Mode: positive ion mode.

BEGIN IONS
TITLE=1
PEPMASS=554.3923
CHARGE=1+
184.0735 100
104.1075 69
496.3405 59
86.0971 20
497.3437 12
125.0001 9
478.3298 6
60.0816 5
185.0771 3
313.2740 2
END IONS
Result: Likely formula C26H53N2O7P ([M+NH4]+, ion C26H57N3O7P+). (p = 0.72). tR 225 s.
Fragment ions: 496.3405 = C24H51NO7P+ (C2H6N2 lost); 478.3298 = C24H49NO6P+ (C2H8N2O lost); 125.0001 = C2H6O4P+; 104.1075 = C5H14NO+; 86.0971 = C5H12N+; 60.0816 = C3H10N+

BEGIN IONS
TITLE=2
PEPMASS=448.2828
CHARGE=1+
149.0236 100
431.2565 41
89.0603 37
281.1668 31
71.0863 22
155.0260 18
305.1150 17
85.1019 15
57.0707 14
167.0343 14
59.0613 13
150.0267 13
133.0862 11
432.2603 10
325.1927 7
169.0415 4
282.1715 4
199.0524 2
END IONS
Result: Mass differences fit NH3 to 431.2565. Small ions: 89.0603 C4H9O2+, 85.1019 C6H13+, 71.0863 C5H11+, 59.0613 C2H7N2+, 57.0707 C4H9+. Commonly read as 89.0603 (polyethylene glycol unit), though other structures fit. tR 226 s.

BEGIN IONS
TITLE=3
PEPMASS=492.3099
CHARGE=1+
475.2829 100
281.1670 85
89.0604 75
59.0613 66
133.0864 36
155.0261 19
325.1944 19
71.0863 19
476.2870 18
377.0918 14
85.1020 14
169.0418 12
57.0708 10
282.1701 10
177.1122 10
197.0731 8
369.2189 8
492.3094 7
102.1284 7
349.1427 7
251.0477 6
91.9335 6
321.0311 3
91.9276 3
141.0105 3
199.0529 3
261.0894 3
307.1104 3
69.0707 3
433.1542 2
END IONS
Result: Ion formula probably C25H47ClNO6+. (p = 0.69). tR 226 s.
Candidates for C25H43ClO6 [M+NH4]+, with the chance of each: CCCCCCCCCc1ccc(OCCOCCOCCOCCOCCO)c(Cl)c1 (in silico), p=0.07; CCCCCCC(C)(C)c1ccc(OCCOCCOCCOCCOCCO)c(Cl)c1 (in silico), p=0.05; something else, p=0.88
Fragment ions: 492.3094 = precursor; 475.2829 = C25H44ClO6+ (NH3 lost); 349.1427 = C16H26ClO6+; 251.0477 = C13H12ClO3+; 197.0731 = C11H14ClO+; 169.0418 = C9H10ClO+; 155.0261 = C8H8ClO+; 85.1020 = C6H13+; 71.0863 = C5H11+; 57.0708 = C4H9+

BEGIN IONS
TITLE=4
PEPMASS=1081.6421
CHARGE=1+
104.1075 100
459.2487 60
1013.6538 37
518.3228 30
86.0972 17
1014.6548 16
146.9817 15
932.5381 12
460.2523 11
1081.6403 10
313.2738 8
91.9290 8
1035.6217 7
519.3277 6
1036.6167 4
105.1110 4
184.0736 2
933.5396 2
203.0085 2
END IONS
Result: Small ions: 104.1075 C5H14NO+, 86.0972 C5H12N+. Commonly read as 104.1075 (choline), though other structures fit. tR 228 s.

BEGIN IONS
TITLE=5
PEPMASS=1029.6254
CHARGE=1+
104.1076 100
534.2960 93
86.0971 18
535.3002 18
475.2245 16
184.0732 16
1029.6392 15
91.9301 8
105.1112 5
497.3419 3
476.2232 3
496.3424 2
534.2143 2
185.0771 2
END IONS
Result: Ion formula probably C48H100KN2O14P2+. This ion alone may not settle the call. (p = 0.90). tR 228 s.
Fragment ions: 1029.6392 = precursor; 104.1076 = C5H14NO+; 86.0971 = C5H12N+

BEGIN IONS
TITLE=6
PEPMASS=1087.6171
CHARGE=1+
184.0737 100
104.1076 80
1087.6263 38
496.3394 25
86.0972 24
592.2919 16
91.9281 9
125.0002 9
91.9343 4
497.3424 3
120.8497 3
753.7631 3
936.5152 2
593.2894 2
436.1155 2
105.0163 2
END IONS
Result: Small ions: 104.1076 C5H14NO+, 86.0972 C5H12N+. Commonly read as 104.1076 (choline), though other structures fit. tR 229 s.

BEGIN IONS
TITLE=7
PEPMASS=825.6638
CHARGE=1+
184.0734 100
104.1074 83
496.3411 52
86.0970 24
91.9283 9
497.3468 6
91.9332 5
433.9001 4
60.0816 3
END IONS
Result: Small ions: 104.1074 C5H14NO+, 86.0970 C5H12N+. Commonly read as 104.1074 (choline), though other structures fit. tR 229 s.

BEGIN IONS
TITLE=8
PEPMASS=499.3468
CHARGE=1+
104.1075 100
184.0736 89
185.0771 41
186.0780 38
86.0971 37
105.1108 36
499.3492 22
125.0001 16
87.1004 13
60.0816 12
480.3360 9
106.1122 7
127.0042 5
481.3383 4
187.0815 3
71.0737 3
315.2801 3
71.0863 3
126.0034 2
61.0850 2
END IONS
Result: Small ions: 104.1075 C5H14NO+, 86.0971 C5H12N+, 60.0816 C3H10N+. Commonly read as 104.1075 (choline), though other structures fit. tR 229 s.

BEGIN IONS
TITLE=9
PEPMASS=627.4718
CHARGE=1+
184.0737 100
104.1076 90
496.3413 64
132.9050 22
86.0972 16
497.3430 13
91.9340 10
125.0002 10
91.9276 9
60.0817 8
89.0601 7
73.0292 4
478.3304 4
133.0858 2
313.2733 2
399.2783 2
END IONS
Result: Likely formula C31H64NO8P ([M+NH4]+, ion C31H68N2O8P+). Likely class: Glycerophospholipids. (p = 0.82). tR 230 s.
Candidates for C31H64NO8P [M+NH4]+, with the chance of each: CCCCCCCCCCCCCCCC(=O)OCC(COP(=O)([O-])OCC[N+](C)(C)C)OC(O)CCCCCC (in silico), p=0.07; CCCCCCCCCCCCCCCC(=O)OCC(COP(=O)([O-])OCC[N+](C)(C)C)OCCCCCCCO (in silico), p=0.06; something else, p=0.87
Fragment ions: 496.3413 = C24H51NO7P+; 125.0002 = C2H6O4P+; 104.1076 = C5H14NO+; 86.0972 = C5H12N+; 73.0292 = C3H5O2+; 60.0817 = C3H10N+

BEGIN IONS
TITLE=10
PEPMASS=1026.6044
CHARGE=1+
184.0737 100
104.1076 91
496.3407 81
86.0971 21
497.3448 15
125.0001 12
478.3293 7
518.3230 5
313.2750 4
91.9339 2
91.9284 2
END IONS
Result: Small ions: 104.1076 C5H14NO+, 86.0971 C5H12N+. Commonly read as 104.1076 (choline), though other structures fit. tR 230 s.

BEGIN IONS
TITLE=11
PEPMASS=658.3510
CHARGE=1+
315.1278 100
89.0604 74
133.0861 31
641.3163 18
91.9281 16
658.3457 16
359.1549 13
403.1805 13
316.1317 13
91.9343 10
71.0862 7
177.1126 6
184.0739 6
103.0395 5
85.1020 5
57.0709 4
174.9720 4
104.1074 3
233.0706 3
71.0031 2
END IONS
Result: Small ions: 103.0395 C4H7O3+, 89.0604 C4H9O2+, 71.0862 C5H11+. Commonly read as 89.0604 (polyethylene glycol unit), though other structures fit. tR 231 s.

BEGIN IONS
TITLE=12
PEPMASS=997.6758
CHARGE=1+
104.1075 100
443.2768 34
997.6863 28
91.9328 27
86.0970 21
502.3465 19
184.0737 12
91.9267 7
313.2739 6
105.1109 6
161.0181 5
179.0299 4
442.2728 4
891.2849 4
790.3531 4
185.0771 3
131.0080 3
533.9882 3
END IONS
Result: Small ions: 104.1075 C5H14NO+, 86.0970 C5H12N+. Commonly read as 104.1075 (choline), though other structures fit. tR 231 s.

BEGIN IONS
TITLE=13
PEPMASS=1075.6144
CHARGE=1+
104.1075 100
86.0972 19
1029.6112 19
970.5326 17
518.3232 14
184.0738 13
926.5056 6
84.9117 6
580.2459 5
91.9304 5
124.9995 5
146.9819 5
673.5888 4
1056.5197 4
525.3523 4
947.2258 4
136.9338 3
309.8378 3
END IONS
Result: Mass differences fit CH2O2 to 1029.6112. Small ions: 104.1075 C5H14NO+, 86.0972 C5H12N+. Commonly read as 104.1075 (choline), though other structures fit. tR 231 s.

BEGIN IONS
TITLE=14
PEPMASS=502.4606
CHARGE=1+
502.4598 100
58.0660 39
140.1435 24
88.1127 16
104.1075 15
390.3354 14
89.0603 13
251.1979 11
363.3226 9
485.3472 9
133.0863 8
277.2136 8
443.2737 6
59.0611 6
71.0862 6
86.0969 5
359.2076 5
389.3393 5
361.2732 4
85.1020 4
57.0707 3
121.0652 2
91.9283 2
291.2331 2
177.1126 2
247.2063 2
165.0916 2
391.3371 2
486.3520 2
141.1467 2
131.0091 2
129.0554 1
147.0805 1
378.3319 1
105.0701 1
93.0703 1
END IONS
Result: Small ions: 140.1435 C9H18N+, 104.1075 C5H14NO+, 89.0603 C4H9O2+, 88.1127 C5H14N+, 86.0969 C5H12N+, 85.1020 C6H13+, 71.0862 C5H11+, 59.0611 C2H7N2+, 58.0660 C3H8N+, 57.0707 C4H9+. Commonly read as 104.1075 (choline), 89.0603 (polyethylene glycol unit), though other structures fit. tR 233 s.

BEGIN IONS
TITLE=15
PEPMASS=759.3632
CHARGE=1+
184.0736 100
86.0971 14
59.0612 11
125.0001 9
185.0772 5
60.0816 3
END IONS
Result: Small ions: 86.0971 C5H12N+, 59.0612 C2H7N2+. tR 233 s.

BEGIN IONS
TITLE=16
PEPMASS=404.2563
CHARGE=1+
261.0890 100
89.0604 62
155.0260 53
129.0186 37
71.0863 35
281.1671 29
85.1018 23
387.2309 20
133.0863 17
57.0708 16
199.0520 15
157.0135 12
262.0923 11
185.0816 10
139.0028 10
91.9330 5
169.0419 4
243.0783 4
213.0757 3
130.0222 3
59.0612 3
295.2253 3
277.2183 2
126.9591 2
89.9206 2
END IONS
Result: Likely formula C21H35ClO4 ([M+NH4]+, ion C21H39ClNO4+). A better scan would help confirm this. (p = 0.89). tR 234 s.
Candidates for C21H35ClO4 [M+NH4]+, with the chance of each: 2-[2-[2-(2-chloro-4-nonylphenoxy)ethoxy]ethoxy]ethanol, CCCCCCCCCc1ccc(OCCOCCOCCO)c(Cl)c1, p=0.07; CCCCCCC(C)(C)c1ccc(OCCOCCOCCO)c(Cl)c1 (in silico), p=0.07; something else, p=0.86
Fragment ions: 387.2309 = C21H36ClO4+ (NH3 lost); 261.0890 = C12H18ClO4+; 199.0520 = C10H12ClO2+; 185.0816 = C9H13O4+; 155.0260 = C8H8ClO+; 129.0186 = C5H5O4+; 85.1018 = C6H13+; 71.0863 = C5H11+; 57.0708 = C4H9+

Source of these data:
Organism or sample type: Homo sapiens
Acquired on: Q-Exactive
Preparation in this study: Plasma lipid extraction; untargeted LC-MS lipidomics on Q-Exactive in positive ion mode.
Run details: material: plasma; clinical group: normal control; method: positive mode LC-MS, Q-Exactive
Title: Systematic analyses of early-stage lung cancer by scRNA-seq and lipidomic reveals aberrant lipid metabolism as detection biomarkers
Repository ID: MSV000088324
